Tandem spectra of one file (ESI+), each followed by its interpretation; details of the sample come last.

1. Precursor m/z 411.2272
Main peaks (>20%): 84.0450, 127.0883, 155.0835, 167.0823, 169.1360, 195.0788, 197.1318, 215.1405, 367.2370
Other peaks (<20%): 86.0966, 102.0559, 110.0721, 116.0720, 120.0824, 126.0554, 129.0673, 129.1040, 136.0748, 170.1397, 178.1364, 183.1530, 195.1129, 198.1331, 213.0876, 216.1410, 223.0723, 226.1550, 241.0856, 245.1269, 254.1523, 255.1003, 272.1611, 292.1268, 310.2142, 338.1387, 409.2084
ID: Mass differences fit CO2 to 367.2370. By mass alone: 129.1040 C6H13N2O+, 127.0883 C6H11N2O+, 116.0720 C5H10NO2+, 102.0559 C4H8NO2+, 86.0966 C5H12N+, 84.0450 C4H6NO+. Formula: undetermined. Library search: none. RT = 3.8 min

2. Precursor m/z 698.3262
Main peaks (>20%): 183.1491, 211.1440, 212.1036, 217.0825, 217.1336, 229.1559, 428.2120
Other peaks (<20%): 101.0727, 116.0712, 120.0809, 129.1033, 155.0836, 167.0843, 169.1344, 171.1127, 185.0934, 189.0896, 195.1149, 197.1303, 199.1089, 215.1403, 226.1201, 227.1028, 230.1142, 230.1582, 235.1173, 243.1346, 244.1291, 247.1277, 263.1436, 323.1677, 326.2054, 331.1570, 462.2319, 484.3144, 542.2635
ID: By mass alone: 116.0712 C5H10NO2+, 101.0727 C4H9N2O+. Formula: undetermined. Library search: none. RT = 3.9 min

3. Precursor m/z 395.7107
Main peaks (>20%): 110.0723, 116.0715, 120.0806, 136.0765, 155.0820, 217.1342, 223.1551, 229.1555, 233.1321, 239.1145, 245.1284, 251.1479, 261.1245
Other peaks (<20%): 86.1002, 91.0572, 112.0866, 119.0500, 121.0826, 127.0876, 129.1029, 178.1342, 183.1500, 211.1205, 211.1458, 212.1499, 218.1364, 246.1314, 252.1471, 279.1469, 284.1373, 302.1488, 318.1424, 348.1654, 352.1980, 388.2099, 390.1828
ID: By mass alone: 116.0715 C5H10NO2+. Formula: undetermined. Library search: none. RT = 4.0 min

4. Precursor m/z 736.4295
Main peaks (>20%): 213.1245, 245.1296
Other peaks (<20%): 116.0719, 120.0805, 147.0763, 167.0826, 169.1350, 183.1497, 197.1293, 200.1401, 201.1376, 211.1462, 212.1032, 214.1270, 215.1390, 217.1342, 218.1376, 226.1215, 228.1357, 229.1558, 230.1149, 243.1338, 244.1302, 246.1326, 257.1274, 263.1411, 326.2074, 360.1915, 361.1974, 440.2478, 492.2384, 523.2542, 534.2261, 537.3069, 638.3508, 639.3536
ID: By mass alone: 116.0719 C5H10NO2+. Formula: undetermined. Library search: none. RT = 4.0 min

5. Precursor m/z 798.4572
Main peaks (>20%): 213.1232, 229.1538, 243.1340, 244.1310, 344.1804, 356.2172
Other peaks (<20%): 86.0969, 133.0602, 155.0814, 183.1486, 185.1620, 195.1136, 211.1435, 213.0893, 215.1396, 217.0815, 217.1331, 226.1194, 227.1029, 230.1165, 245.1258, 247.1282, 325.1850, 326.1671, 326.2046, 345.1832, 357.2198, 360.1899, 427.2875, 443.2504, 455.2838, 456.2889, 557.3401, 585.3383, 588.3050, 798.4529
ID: C37H64N7O12+; most likely C37H63N7O12 as [M+H]+. No structure assigned. Estimated probability 0.87. RT = 4.0 min.
Peak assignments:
- 86.0969 C5H12N+
- 133.0602 C4H9N2O3+
- 155.0814 C7H11N2O2+
- 183.1486 C10H19N2O+
- 195.1136 C10H15N2O2+
- 211.1435 C11H19N2O2+
- 213.1232 C10H17N2O3+
- 215.1396 C10H19N2O3+
- 217.1331 C13H17N2O+
- 226.1194 C10H16N3O3+
- 229.1538 C11H21N2O3+
- 798.4529 precursor

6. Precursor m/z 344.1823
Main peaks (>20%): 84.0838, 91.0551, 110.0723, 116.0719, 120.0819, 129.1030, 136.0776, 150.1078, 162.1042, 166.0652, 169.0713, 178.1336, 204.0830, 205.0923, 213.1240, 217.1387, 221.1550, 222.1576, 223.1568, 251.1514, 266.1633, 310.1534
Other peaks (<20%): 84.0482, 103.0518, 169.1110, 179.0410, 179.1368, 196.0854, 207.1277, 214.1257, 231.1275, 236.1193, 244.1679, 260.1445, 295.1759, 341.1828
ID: By mass alone: 116.0719 C5H10NO2+. Ranked ion formulas (unconfirmed): C15H26N3O6+ (score 0.08, explains 81%). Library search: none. RT = 4.1 min

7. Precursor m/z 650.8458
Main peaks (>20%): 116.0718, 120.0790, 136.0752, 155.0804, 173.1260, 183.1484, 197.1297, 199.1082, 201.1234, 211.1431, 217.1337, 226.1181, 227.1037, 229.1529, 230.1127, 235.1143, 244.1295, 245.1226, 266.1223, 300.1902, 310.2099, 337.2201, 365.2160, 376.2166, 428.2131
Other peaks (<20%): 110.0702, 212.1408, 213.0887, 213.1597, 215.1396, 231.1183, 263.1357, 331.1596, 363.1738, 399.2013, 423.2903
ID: By mass alone: 116.0718 C5H10NO2+. Formula: undetermined. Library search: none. RT = 4.2 min

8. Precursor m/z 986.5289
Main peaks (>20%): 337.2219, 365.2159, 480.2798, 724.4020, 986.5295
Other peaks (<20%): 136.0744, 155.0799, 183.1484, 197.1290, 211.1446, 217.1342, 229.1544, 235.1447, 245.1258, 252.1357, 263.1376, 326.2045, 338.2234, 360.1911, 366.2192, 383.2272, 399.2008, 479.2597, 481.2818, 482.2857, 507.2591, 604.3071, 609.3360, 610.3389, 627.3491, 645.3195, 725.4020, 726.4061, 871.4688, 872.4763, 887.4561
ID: [M+H]+ of C51H71N9O11; a weak lead is CCC(C)C(NC(=O)C1CCCN1C(=O)CNC(=O)C1CCCN1C(=O)C(Cc1ccccc1)NC(=O)C1CCCN1C(=O)C(Cc1ccc(O)cc1)NC(=O)C(N)C(C)C)C(=O)N1CCCC1C(=O)O or something close to it. Estimated probability 0.53. RT = 4.2 min.
Structure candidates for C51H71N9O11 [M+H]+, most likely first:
- CCC(C)C(NC(=O)C1CCCN1C(=O)CNC(=O)C1CCCN1C(=O)C(Cc1ccccc1)NC(=O)C1CCCN1C(=O)C(Cc1ccc(O)cc1)NC(=O)C(N)C(C)C)C(=O)N1CCCC1C(=O)O, p=0.53
- CC(C)CC(NC(=O)C1CCCN1C(=O)CNC(=O)C1CCCN1C(=O)C(Cc1ccccc1)NC(=O)C1CCCN1C(=O)C(Cc1ccc(O)cc1)NC(=O)C(N)C(C)C)C(=O)N1CCCC1C(=O)O (in silico), p=0.03
- something else, p=0.44
Peak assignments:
- 183.1484 C10H19N2O+
- 211.1446 C11H19N2O2+
- 217.1342 C13H17N2O+
- 235.1447 C13H19N2O2+
- 986.5295 precursor

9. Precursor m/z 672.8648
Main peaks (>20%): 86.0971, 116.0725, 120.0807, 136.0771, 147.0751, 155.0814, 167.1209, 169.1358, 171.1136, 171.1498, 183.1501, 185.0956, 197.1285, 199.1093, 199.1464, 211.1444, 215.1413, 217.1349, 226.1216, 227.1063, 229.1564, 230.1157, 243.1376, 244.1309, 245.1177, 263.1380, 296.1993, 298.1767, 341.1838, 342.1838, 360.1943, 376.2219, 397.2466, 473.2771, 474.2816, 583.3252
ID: By mass alone: 147.0751 C5H11N2O3+, 116.0725 C5H10NO2+, 86.0971 C5H12N+. Formula: undetermined. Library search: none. RT = 4.2 min

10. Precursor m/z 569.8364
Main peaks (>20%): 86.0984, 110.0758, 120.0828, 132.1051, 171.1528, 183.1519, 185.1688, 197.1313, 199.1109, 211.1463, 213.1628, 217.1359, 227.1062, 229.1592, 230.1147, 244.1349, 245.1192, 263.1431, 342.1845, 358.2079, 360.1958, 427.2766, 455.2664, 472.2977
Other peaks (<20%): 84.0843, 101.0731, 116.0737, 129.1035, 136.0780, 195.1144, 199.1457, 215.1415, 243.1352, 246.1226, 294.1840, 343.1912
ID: By mass alone: 86.0984 C5H12N+. Formula: undetermined. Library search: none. RT = 4.2 min

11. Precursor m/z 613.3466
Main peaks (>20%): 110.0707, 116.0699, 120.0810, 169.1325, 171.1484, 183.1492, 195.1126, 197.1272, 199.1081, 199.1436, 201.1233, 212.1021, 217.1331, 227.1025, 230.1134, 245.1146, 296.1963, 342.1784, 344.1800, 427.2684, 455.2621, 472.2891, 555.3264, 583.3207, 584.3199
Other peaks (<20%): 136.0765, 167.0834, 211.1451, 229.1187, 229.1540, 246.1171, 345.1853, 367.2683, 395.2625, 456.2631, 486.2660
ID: By mass alone: 116.0699 C5H10NO2+. Formula: undetermined. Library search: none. RT = 4.3 min

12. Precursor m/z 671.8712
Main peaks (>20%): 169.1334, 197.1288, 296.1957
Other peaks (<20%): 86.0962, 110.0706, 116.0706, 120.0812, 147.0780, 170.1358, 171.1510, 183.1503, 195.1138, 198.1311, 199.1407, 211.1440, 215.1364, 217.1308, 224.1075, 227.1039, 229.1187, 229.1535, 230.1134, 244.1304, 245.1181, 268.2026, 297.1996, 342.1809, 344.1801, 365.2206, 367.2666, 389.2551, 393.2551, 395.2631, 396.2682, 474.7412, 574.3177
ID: By mass alone: 116.0706 C5H10NO2+, 86.0962 C5H12N+. Formula: undetermined. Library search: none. RT = 4.4 min

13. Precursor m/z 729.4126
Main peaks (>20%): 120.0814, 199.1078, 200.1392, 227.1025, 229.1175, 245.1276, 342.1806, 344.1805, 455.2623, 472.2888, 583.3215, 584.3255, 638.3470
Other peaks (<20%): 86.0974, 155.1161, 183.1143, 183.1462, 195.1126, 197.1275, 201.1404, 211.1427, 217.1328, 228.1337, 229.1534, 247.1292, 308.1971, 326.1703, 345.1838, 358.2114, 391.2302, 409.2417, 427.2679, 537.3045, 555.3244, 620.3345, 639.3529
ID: Mass differences fit C3H9NO2 to 638.3470. By mass alone: 86.0974 C5H12N+. Formula: undetermined. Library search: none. RT = 4.6 min

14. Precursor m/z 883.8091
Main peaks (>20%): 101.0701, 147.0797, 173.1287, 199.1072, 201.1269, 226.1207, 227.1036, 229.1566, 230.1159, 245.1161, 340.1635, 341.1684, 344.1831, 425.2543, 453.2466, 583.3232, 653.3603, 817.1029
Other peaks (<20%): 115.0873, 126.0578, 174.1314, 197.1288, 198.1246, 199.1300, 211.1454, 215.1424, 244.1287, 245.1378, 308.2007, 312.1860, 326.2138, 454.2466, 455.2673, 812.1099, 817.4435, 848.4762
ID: By mass alone: 115.0873 C5H11N2O+, 101.0701 C4H9N2O+. Formula: undetermined. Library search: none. RT = 4.6 min

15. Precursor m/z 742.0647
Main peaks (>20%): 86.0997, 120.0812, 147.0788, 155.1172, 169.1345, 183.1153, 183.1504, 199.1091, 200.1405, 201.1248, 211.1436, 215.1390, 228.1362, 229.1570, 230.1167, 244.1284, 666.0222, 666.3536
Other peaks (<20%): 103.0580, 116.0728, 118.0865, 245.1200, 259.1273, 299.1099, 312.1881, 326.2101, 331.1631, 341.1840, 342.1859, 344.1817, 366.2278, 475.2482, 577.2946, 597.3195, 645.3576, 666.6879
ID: By mass alone: 118.0865 C5H12NO2+. Formula: undetermined. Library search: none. RT = 4.6 min

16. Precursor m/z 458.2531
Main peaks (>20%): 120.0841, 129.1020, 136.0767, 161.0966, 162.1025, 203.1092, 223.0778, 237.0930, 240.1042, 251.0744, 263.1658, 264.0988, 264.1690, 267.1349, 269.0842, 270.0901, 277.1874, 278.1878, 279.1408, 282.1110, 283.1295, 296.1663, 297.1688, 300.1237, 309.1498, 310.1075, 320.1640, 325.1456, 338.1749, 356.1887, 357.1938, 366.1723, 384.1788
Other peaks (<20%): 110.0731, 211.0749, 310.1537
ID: C26H36NO6+; most likely C26H35NO6 as [M+H]+. No structure assigned. Estimated probability 0.88. RT = 4.7 min.
Peak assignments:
- 136.0767 C8H10NO+
- 161.0966 C11H13O+
- 203.1092 C13H15O2+
- 211.0749 C14H11O2+
- 223.0778 C15H11O2+
- 237.0930 C16H13O2+
- 240.1042 C15H14NO2+
- 263.1658 C16H23O3+ loss of C10H13NO3
- 269.0842 C16H13O4+ loss of C10H23NO2
- 279.1408 C19H19O2+ loss of C7H17NO4
- 282.1110 C17H16NO3+ loss of C9H20O3
- 296.1663 C19H22NO2+ loss of C7H14O4
- 300.1237 C17H18NO4+ loss of C9H18O2
- 309.1498 C20H21O3+ loss of C6H15NO3
- 325.1456 C20H21O4+ loss of C6H15NO2
- 338.1749 C21H24NO3+ loss of C5H12O3
- 356.1887 C21H26NO4+ loss of C5H10O2
- 384.1788 C22H26NO5+ loss of C4H10O

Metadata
Source given for the study: environmental samples
Instrument: maXis
Study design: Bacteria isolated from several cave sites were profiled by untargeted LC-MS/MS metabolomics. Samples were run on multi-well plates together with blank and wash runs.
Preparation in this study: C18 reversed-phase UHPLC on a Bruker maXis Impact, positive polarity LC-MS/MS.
Material: bacterial isolate
Setting: cave
Project: Cave Bacteria Metabolic Profiling
